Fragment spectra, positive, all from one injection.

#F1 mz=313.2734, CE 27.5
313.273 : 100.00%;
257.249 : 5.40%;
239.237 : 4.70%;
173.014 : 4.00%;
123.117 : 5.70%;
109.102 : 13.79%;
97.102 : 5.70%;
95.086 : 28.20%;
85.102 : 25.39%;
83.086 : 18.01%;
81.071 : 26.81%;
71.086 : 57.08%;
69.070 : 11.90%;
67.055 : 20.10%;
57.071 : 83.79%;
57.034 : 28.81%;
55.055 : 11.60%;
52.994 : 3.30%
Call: Likely the lipid MG 16:0 (C19H38O4, [M+H-H2O]+). Estimated probability 0.84.
Peak assignments: 313.273 = C19H37O3+ precursor; 257.249 = C16H33O2+ loss of C3H4O; 239.237 = C16H31O+ loss of C3H6O2; 123.117 = C9H15+ loss of C10H22O3; 109.102 = C8H13+; 97.102 = C7H13+; 95.086 = C7H11+; 85.102 = C6H13+; 83.086 = C6H11+; 81.071 = C6H9+; 71.086 = C5H11+; 69.070 = C5H9+; 67.055 = C5H7+; 57.071 = C4H9+; 57.034 = C3H5O+; 55.055 = C4H7+

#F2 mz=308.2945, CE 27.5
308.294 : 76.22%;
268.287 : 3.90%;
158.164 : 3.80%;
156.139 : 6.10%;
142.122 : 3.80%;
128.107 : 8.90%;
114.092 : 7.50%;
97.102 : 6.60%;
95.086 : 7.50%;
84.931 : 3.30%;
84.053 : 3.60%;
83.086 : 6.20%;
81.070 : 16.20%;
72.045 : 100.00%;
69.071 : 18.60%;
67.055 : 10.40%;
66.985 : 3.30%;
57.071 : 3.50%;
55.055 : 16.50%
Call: A weak lead: FA 18:2 amide of dimethylamine, C20H37NO, [M+H]+. Estimated probability 0.64.
Peak assignments: 308.294 = C20H38NO+ precursor; 156.139 = C9H18NO+ loss of C11H20; 128.107 = C7H14NO+ loss of C13H24; 114.092 = C6H12NO+ loss of C14H26; 97.102 = C7H13+; 95.086 = C7H11+; 83.086 = C6H11+; 81.070 = C6H9+; 72.045 = C3H6NO+; 69.071 = C5H9+; 67.055 = C5H7+; 55.055 = C4H7+

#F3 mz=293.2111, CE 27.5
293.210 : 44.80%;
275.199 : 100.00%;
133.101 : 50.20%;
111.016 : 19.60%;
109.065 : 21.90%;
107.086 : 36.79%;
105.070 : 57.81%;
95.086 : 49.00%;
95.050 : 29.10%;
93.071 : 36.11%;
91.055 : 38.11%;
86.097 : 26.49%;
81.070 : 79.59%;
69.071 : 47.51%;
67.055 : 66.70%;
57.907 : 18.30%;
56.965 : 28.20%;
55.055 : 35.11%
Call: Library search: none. No confident formula. Fragments with one fitting formula: 133.101 C10H13+, 109.065 C7H9O+, 107.086 C8H11+, 105.070 C8H9+, 95.086 C7H11+, 95.050 C6H7O+, 93.071 C7H9+, 91.055 C7H7+, 86.097 C5H12N+, 81.070 C6H9+. Commonly read as 91.055 (benzyl or tropylium), 86.097 (leucine or isoleucine immonium), though other structures fit.

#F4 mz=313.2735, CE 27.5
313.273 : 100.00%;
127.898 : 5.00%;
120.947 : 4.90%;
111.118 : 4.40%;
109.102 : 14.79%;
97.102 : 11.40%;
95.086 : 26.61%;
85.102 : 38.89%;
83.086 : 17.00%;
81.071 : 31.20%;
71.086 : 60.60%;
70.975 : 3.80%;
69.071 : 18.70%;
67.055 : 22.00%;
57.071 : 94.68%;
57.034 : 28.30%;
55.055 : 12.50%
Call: Likely the lipid MG 16:0 (C19H38O4, [M+H-H2O]+). Estimated probability 0.84.
Peak assignments: 313.273 = C19H37O3+ precursor; 111.118 = C8H15+; 109.102 = C8H13+; 97.102 = C7H13+; 95.086 = C7H11+; 85.102 = C6H13+; 83.086 = C6H11+; 81.071 = C6H9+; 71.086 = C5H11+; 69.071 = C5H9+; 67.055 = C5H7+; 57.071 = C4H9+; 57.034 = C3H5O+; 55.055 = C4H7+

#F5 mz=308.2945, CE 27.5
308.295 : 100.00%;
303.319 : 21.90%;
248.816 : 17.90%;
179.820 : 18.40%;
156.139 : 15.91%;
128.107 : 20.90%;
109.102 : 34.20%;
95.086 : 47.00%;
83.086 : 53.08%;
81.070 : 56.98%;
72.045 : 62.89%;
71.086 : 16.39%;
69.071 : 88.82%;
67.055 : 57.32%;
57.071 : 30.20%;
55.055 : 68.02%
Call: A weak lead: FA 18:2 amide of dimethylamine, C20H37NO, [M+H]+. Estimated probability 0.61.
Peak assignments: 308.295 = C20H38NO+ precursor; 156.139 = C9H18NO+ loss of C11H20; 128.107 = C7H14NO+ loss of C13H24; 109.102 = C8H13+ loss of C12H25NO; 95.086 = C7H11+; 83.086 = C6H11+; 81.070 = C6H9+; 72.045 = C3H6NO+; 71.086 = C5H11+; 69.071 = C5H9+; 67.055 = C5H7+; 57.071 = C4H9+; 55.055 = C4H7+

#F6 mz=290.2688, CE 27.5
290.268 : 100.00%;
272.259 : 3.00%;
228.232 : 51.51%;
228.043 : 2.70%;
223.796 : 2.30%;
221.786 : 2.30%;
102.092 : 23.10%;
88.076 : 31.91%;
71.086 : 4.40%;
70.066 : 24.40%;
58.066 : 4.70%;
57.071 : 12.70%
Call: [M+H]+ of C16H35NO3; a weak lead is 2-[decyl-[2-(2-hydroxyethoxy)ethyl]amino]ethanol, CCCCCCCCCCN(CCO)CCOCCO or something close to it. Class: Organonitrogen compounds. Estimated probability 0.69.
Peak assignments: 290.268 = C16H36NO3+ precursor; 272.259 = C16H34NO2+ loss of H2O; 228.232 = C14H30NO+ loss of C2H6O2; 102.092 = C5H12NO+ loss of C11H24O2; 88.076 = C4H10NO+; 71.086 = C5H11+; 70.066 = C4H8N+; 58.066 = C3H8N+; 57.071 = C4H9+
Structure candidates for C16H35NO3 [M+H]+, most likely first: 2-[decyl-[2-(2-hydroxyethoxy)ethyl]amino]ethanol, CCCCCCCCCCN(CCO)CCOCCO 0.69; none of these 0.31

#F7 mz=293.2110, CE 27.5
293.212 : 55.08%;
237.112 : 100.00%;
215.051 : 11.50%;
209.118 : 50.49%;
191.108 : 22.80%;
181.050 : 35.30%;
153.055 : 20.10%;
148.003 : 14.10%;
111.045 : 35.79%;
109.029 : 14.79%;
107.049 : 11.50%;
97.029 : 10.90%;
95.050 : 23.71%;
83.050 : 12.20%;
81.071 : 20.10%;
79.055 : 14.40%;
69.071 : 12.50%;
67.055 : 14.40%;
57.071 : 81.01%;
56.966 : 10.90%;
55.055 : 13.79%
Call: Composition C18H29O3+; not identified further. Estimated probability 1.00.
Peak assignments: 293.212 = C18H29O3+ precursor; 209.118 = C12H17O3+ loss of C6H12; 191.108 = C12H15O2+ loss of C6H14O; 153.055 = C8H9O3+ loss of C10H20; 111.045 = C6H7O2+ loss of C12H22O; 109.029 = C6H5O2+ loss of C12H24O; 107.049 = C7H7O+ loss of C11H22O2; 97.029 = C5H5O2+ loss of C13H24O; 95.050 = C6H7O+ loss of C12H22O2; 83.050 = C5H7O+; 81.071 = C6H9+; 79.055 = C6H7+; 69.071 = C5H9+; 67.055 = C5H7+; 57.071 = C4H9+; 55.055 = C4H7+

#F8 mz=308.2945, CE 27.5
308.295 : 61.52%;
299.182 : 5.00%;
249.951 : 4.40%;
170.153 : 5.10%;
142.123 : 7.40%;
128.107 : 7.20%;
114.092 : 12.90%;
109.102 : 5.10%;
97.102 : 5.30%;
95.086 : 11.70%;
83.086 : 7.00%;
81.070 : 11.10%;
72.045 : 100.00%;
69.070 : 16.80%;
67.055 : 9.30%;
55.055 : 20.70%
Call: A weak lead: FA 18:2 amide of dimethylamine, C20H37NO, [M+H]+. Estimated probability 0.64.
Peak assignments: 308.295 = C20H38NO+ precursor; 142.123 = C8H16NO+ loss of C12H22; 128.107 = C7H14NO+ loss of C13H24; 114.092 = C6H12NO+ loss of C14H26; 109.102 = C8H13+ loss of C12H25NO; 97.102 = C7H13+; 95.086 = C7H11+; 83.086 = C6H11+; 81.070 = C6H9+; 72.045 = C3H6NO+; 69.070 = C5H9+; 67.055 = C5H7+; 55.055 = C4H7+

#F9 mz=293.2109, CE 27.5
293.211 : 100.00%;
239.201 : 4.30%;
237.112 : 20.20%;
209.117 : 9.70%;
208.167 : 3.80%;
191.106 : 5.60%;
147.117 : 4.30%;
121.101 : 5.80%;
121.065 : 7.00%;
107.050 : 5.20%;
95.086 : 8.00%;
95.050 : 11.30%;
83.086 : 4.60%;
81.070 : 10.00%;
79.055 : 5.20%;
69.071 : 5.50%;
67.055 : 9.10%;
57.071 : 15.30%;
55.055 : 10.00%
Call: Composition C18H29O3+; not identified further. Estimated probability 1.00.
Peak assignments: 293.211 = C18H29O3+ precursor; 239.201 = C15H27O2+ loss of C3H2O; 147.117 = C11H15+ loss of C7H14O3; 121.101 = C9H13+ loss of C9H16O3; 121.065 = C8H9O+ loss of C10H20O2; 107.050 = C7H7O+ loss of C11H22O2; 95.086 = C7H11+ loss of C11H18O3; 95.050 = C6H7O+ loss of C12H22O2; 83.086 = C6H11+; 81.070 = C6H9+; 79.055 = C6H7+; 69.071 = C5H9+; 67.055 = C5H7+; 57.071 = C4H9+; 55.055 = C4H7+

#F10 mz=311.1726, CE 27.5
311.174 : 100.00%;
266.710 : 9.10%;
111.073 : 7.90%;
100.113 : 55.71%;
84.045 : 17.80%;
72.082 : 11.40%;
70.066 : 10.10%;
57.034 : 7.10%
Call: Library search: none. No confident formula. Fragments with one fitting formula: 100.113 C6H14N+, 84.045 C4H6NO+, 70.066 C4H8N+. Commonly read as 84.045 (glutamate or glutamine fragment), 70.066 (proline immonium), though other structures fit.

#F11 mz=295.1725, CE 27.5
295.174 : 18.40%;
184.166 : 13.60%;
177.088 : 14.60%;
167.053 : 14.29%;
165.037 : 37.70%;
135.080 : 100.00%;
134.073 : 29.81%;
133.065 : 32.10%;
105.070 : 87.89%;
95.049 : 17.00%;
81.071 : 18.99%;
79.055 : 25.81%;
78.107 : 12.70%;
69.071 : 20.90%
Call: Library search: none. Candidate ion formulas, none certain: C17H27O2S+ 0.47. Fragments with one fitting formula: 135.080 C9H11O+, 105.070 C8H9+, 95.049 C6H7O+, 79.055 C6H7+, 69.071 C5H9+.

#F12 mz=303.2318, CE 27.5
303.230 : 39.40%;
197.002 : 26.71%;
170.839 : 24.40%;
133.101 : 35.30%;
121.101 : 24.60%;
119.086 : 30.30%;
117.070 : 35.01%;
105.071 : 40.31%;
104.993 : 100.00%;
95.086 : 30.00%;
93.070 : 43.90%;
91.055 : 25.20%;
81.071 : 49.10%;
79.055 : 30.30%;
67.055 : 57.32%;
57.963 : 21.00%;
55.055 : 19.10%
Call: Composition C20H31O2+; not identified further. Estimated probability 1.00.
Peak assignments: 303.230 = C20H31O2+ precursor; 133.101 = C10H13+ loss of C10H18O2; 121.101 = C9H13+ loss of C11H18O2; 119.086 = C9H11+ loss of C11H20O2; 117.070 = C9H9+ loss of C11H22O2; 105.071 = C8H9+ loss of C12H22O2; 95.086 = C7H11+; 93.070 = C7H9+; 91.055 = C7H7+; 81.071 = C6H9+; 79.055 = C6H7+; 67.055 = C5H7+; 55.055 = C4H7+

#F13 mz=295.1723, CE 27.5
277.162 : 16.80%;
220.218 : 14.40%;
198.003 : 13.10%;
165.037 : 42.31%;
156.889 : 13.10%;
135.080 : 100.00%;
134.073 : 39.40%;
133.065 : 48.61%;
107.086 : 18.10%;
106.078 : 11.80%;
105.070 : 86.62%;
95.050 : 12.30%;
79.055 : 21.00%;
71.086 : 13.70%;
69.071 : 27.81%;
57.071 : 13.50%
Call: Ion formula probably C17H27O2S+. Estimated probability 0.79.
Peak assignments: 277.162 = C17H25OS+ loss of H2O; 165.037 = C9H9OS+ loss of C8H18O; 135.080 = C9H11O+ loss of C8H16OS; 134.073 = C9H10O+•; 133.065 = C9H9O+ loss of C8H18OS; 107.086 = C8H11+ loss of C9H16O2S; 106.078 = C8H10+•; 105.070 = C8H9+ loss of C9H18O2S; 95.050 = C6H7O+; 79.055 = C6H7+; 71.086 = C5H11+; 69.071 = C5H9+; 57.071 = C4H9+

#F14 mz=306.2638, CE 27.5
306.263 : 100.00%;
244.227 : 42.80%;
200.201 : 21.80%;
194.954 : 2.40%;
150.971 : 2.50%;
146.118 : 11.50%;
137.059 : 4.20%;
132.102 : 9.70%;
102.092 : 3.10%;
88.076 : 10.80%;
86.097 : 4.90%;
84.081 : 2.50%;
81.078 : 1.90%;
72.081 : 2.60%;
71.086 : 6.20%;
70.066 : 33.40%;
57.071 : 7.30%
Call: [M+H]+ of C16H35NO4; best candidate, uncertain: 2-[2-[2-(2-hydroxyethoxy)ethyl-octylamino]ethoxy]ethanol, CCCCCCCCN(CCOCCO)CCOCCO. Estimated probability 0.58.
Peak assignments: 306.263 = C16H36NO4+ precursor; 244.227 = C14H30NO2+ loss of C2H6O2; 200.201 = C12H26NO+ loss of C4H10O3; 146.118 = C7H16NO2+ loss of C9H20O2; 132.102 = C6H14NO2+ loss of C10H22O2; 102.092 = C5H12NO+; 88.076 = C4H10NO+; 86.097 = C5H12N+; 84.081 = C5H10N+; 72.081 = C4H10N+; 71.086 = C5H11+; 70.066 = C4H8N+; 57.071 = C4H9+
Structure candidates for C16H35NO4 [M+H]+, most likely first: 2-[2-[2-(2-hydroxyethoxy)ethyl-octylamino]ethoxy]ethanol, CCCCCCCCN(CCOCCO)CCOCCO 0.58; none of these 0.42

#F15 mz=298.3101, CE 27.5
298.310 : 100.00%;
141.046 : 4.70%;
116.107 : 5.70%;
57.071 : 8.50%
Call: [M+H]+ of C19H39NO; a weak lead is Tridemorph, CCCCCCCCCCCCCN1CC(C)OC(C)C1 or something close to it. Estimated probability 0.52.
Peak assignments: 298.310 = C19H40NO+ precursor; 116.107 = C6H14NO+ loss of C13H26; 57.071 = C4H9+
Structure candidates for C19H39NO [M+H]+, most likely first: Tridemorph, CCCCCCCCCCCCCN1CC(C)OC(C)C1 0.41; 4-methyl-N-tridecylpentanamide, CCCCCCCCCCCCCNC(=O)CCC(C)C 0.03; none of these 0.56

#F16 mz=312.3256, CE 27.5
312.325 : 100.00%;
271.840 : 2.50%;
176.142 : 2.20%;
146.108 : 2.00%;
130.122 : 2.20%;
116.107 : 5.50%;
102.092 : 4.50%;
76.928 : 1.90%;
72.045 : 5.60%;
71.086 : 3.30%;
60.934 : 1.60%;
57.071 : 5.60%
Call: [M+H]+ of C20H41NO; a weak lead is N,N-dimethyloctadecanamide, CCCCCCCCCCCCCCCCCC(=O)N(C)C or something close to it. Estimated probability 0.69.
Peak assignments: 312.325 = C20H42NO+ precursor; 130.122 = C7H16NO+ loss of C13H26; 116.107 = C6H14NO+ loss of C14H28; 102.092 = C5H12NO+; 72.045 = C3H6NO+; 71.086 = C5H11+; 57.071 = C4H9+
Structure candidates for C20H41NO [M+H]+, most likely first: N,N-dimethyloctadecanamide, CCCCCCCCCCCCCCCCCC(=O)N(C)C 0.69; none of these 0.31

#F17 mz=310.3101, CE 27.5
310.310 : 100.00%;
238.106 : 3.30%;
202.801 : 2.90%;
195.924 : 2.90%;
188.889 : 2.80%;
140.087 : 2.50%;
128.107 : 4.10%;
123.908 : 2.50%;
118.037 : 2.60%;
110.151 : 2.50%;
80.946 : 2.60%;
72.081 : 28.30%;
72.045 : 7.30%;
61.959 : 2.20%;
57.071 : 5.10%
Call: Ion C20H40NO+, likely [M+H]+ of C20H39NO; structure open. Class: Pyrrolidines. Estimated probability 0.90.
Peak assignments: 310.310 = C20H40NO+ precursor; 128.107 = C7H14NO+ loss of C13H26; 72.081 = C4H10N+; 72.045 = C3H6NO+; 57.071 = C4H9+
Structure candidates for C20H39NO [M+H]+, most likely first: 1-Hexadecanoylpyrrolidine, CCCCCCCCCCCCCCCC(=O)N1CCCC1 0.36; none of these 0.64

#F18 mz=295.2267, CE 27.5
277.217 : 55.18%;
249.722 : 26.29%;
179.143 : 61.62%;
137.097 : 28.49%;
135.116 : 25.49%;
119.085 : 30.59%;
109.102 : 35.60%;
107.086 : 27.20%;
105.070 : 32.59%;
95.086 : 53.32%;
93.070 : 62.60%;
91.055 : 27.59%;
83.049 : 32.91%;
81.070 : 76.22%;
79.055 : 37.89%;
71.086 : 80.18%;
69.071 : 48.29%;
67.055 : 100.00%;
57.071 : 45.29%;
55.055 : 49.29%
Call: Ion C18H31O3+, likely [M+H]+ of C18H30O3; structure open. Estimated probability 0.71.
Peak assignments: 277.217 = C18H29O2+ loss of H2O; 179.143 = C12H19O+ loss of C6H12O2; 137.097 = C9H13O+ loss of C9H18O2; 135.116 = C10H15+ loss of C8H16O3; 119.085 = C9H11+ loss of C9H20O3; 109.102 = C8H13+ loss of C10H18O3; 107.086 = C8H11+ loss of C10H20O3; 105.070 = C8H9+ loss of C10H22O3; 95.086 = C7H11+; 93.070 = C7H9+; 91.055 = C7H7+; 83.049 = C5H7O+; 81.070 = C6H9+; 79.055 = C6H7+; 71.086 = C5H11+; 69.071 = C5H9+; 67.055 = C5H7+; 57.071 = C4H9+; 55.055 = C4H7+

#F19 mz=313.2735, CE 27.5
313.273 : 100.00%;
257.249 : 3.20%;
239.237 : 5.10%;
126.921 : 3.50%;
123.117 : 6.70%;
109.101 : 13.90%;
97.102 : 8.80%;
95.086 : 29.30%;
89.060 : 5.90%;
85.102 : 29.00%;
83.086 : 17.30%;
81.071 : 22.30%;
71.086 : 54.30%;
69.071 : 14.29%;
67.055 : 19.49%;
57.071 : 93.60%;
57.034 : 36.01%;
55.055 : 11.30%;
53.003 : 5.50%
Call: Likely the lipid MG 16:0 (C19H38O4, [M+H-H2O]+). Estimated probability 0.84.
Peak assignments: 313.273 = C19H37O3+ precursor; 239.237 = C16H31O+ loss of C3H6O2; 123.117 = C9H15+ loss of C10H22O3; 109.101 = C8H13+; 97.102 = C7H13+; 95.086 = C7H11+; 85.102 = C6H13+; 83.086 = C6H11+; 81.071 = C6H9+; 71.086 = C5H11+; 69.071 = C5H9+; 67.055 = C5H7+; 57.071 = C4H9+; 57.034 = C3H5O+; 55.055 = C4H7+; 53.003 = C3HO+

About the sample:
Organism listed for the study: Physcomitrium patens
Instrument: Q Exactive
Project: Reference metabolome of Physcomitrium patens, several tissues, redundant spectra removed
